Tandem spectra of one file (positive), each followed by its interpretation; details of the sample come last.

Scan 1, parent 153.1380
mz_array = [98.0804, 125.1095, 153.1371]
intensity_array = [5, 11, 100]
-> Ion formula C9H17N2+; adduct and structure open. This scan alone may not settle the call. tR 11.9 min.

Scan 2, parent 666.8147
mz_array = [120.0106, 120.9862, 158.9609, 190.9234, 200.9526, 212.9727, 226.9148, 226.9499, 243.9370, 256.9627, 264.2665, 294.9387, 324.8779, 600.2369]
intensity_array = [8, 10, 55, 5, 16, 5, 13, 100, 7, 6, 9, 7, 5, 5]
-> Reads as inorganic or metal-containing ion. (p = 0.80). tR 12.0 min.

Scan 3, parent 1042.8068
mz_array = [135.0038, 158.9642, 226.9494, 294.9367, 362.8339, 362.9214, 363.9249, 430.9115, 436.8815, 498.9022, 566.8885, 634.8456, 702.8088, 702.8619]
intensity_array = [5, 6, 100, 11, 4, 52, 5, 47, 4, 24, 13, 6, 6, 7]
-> Probably not a sample metabolite as such: salt cluster ion, C15H11O26F6Na14+. (p = 0.94). tR 12.1 min.

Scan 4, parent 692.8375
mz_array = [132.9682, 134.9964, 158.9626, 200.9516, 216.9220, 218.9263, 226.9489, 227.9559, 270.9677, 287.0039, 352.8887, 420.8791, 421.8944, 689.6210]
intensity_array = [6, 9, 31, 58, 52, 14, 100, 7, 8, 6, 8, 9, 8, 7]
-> Reads as inorganic or metal-containing ion. (p = 0.80). tR 12.1 min.

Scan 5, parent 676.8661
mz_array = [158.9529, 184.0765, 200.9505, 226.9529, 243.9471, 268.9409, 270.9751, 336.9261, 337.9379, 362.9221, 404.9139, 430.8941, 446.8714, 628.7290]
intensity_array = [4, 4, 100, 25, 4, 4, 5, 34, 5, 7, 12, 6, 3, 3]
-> Reads as inorganic or metal-containing ion. (p = 0.80). tR 12.2 min.

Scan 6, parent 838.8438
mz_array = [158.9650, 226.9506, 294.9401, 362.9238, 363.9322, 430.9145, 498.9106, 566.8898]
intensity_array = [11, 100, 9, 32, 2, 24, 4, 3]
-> Probably not a sample metabolite as such: salt cluster ion, C12H8O20F6Na11+. (p = 0.89). tR 12.2 min.

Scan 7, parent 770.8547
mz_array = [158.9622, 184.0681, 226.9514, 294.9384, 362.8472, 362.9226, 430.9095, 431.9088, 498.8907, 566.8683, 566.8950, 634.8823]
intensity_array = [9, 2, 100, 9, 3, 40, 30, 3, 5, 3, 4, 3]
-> Probably not a sample metabolite as such: salt cluster ion, C11H7O18F6Na10+. This scan alone may not settle the call. (p = 0.88). tR 12.3 min.

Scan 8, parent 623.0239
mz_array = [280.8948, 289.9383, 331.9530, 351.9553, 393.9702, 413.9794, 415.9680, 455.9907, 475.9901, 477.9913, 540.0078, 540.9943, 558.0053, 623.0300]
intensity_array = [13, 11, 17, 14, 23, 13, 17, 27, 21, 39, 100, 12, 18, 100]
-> Reads as inorganic or metal-containing ion. This scan alone may not settle the call. (p = 0.78). tR 12.3 min.

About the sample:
Source given for the study: animalia
Acquired on: maXis
Preparation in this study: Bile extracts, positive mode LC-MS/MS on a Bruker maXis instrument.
Method: positive mode LC-MS/MS, maXis
Material: bile
Project: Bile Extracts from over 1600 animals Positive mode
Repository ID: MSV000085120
